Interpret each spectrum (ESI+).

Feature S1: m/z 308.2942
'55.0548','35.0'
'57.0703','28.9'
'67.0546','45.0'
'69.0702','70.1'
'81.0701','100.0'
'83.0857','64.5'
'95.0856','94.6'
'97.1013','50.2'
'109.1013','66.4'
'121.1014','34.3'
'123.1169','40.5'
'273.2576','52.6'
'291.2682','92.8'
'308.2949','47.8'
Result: C20H38NO+; most likely C20H37NO as [M+H]+. No structure assigned. Estimated probability 0.87. Retention time: 5.5 min.
Annotated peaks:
- 308.2949: C20H38NO+ precursor
- 291.2682: C20H35O+ (loss of NH3)
- 273.2576: C20H33+ (loss of H2O + NH3)
- 123.1169: C9H15+
- 109.1013: C8H13+
- 97.1013: C7H13+
- 95.0856: C7H11+
- 83.0857: C6H11+
- 81.0701: C6H9+
- 69.0702: C5H9+
- 67.0546: C5H7+
- 57.0703: C4H9+
- 55.0548: C4H7+

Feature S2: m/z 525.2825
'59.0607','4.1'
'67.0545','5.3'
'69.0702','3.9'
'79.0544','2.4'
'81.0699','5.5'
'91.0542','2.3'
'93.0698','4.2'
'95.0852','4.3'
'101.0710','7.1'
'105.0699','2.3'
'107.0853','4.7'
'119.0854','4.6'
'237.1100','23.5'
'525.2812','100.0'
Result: Tentative composition C29H42NaO7+. This ion alone may not settle the call. Estimated probability 0.84. Retention time: 5.4 min.
Annotated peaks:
- 525.2812: C29H42NaO7+ precursor
- 237.1100: C11H18NaO4+
- 119.0854: C9H11+
- 107.0853: C8H11+
- 105.0699: C8H9+
- 95.0852: C7H11+
- 93.0698: C7H9+
- 91.0542: C7H7+
- 81.0699: C6H9+
- 79.0544: C6H7+
- 69.0702: C5H9+
- 67.0545: C5H7+

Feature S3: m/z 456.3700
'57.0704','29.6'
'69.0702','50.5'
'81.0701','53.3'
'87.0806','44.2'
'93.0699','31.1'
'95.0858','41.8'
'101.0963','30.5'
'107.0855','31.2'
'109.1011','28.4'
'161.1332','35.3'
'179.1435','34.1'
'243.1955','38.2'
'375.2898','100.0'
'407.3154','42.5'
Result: Tentative composition C26H50NO5+. Estimated probability 0.57. Retention time: 5.5 min.
Annotated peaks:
- 407.3154: C25H43O4+ (loss of CH7NO)
- 375.2898: C24H39O3+ (loss of C2H11NO2)
- 243.1955: C14H27O3+
- 179.1435: C12H19O+
- 161.1332: C12H17+
- 109.1011: C8H13+
- 107.0855: C8H11+
- 101.0963: C6H13O+
- 95.0858: C7H11+
- 93.0699: C7H9+
- 87.0806: C5H11O+
- 81.0701: C6H9+
- 69.0702: C5H9+
- 57.0704: C4H9+

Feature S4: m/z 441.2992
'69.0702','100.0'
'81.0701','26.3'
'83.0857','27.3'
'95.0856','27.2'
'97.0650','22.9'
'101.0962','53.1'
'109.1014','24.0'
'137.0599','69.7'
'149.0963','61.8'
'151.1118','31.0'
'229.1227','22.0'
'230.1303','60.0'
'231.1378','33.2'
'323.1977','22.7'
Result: C28H41O4+; most likely C28H40O4 as [M+H]+. No structure assigned. Estimated probability 0.75. Retention time: 5.5 min.
Annotated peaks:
- 231.1378: C15H19O2+
- 230.1303: C15H18O2+•
- 229.1227: C15H17O2+
- 151.1118: C10H15O+
- 149.0963: C10H13O+
- 137.0599: C8H9O2+
- 109.1014: C8H13+
- 101.0962: C6H13O+
- 97.0650: C6H9O+
- 95.0856: C7H11+
- 83.0857: C6H11+
- 81.0701: C6H9+
- 69.0702: C5H9+

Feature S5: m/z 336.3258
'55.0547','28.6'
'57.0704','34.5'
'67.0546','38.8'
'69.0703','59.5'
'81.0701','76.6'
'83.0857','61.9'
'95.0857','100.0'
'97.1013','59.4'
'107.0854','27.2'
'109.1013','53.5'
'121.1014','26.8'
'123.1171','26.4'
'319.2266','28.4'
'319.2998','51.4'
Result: Tentatively the lipid FA 22:2 amide (C22H41NO, [M+H]+). Estimated probability 0.61. Retention time: 5.5 min.
Annotated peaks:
- 319.2998: C22H39O+ (loss of NH3)
- 123.1171: C9H15+
- 109.1013: C8H13+
- 107.0854: C8H11+
- 97.1013: C7H13+
- 95.0857: C7H11+
- 83.0857: C6H11+
- 81.0701: C6H9+
- 69.0703: C5H9+
- 67.0546: C5H7+
- 57.0704: C4H9+
- 55.0547: C4H7+

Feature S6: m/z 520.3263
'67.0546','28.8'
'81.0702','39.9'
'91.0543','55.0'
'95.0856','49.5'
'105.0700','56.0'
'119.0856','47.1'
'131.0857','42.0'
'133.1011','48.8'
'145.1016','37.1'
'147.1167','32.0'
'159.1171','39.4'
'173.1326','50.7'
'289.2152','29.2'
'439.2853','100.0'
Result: Tentative composition C29H46NO7+. Estimated probability 0.86. Retention time: 5.4 min.
Annotated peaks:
- 439.2853: C28H39O4+ (loss of CH7NO3)
- 289.2152: C19H29O2+
- 173.1326: C13H17+
- 159.1171: C12H15+
- 147.1167: C11H15+
- 119.0856: C9H11+
- 105.0700: C8H9+
- 95.0856: C7H11+
- 91.0543: C7H7+
- 81.0702: C6H9+
- 67.0546: C5H7+

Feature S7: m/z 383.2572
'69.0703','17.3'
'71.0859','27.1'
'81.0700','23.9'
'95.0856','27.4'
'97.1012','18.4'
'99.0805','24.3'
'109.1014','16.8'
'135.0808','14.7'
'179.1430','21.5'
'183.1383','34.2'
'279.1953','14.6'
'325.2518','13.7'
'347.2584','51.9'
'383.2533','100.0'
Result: Tentative formulas, best first: C25H35O3+ (score 0.85, explains 96%). Under C25H35O3+: peaks explained: 325.2518 C23H33O+, 279.1953 C17H27O3+, 183.1383 C11H19O2+, 179.1430 C12H19O+, 135.0808 C9H11O+, 109.1014 C8H13+, 99.0805 C6H11O+, 97.1012 C7H13+, 95.0856 C7H11+, 81.0700 C6H9+, 71.0859 C5H11+, 69.0703 C5H9+. Retention time: 5.5 min.

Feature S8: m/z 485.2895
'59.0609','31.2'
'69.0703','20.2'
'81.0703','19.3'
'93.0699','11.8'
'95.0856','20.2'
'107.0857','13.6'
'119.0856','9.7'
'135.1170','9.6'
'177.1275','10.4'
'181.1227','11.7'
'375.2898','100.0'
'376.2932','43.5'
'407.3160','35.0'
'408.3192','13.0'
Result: Tentative composition C29H41O6+. Retention time: 5.4 min.

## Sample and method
Source given for the study: environmental samples
Instrument: Q Exactive
Preparation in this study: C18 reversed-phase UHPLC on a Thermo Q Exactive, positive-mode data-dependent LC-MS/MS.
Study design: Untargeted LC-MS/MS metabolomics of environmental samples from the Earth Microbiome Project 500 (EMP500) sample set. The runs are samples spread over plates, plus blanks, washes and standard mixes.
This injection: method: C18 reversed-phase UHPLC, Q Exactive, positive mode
Dataset: EMP 500 Metabolomics
Keywords: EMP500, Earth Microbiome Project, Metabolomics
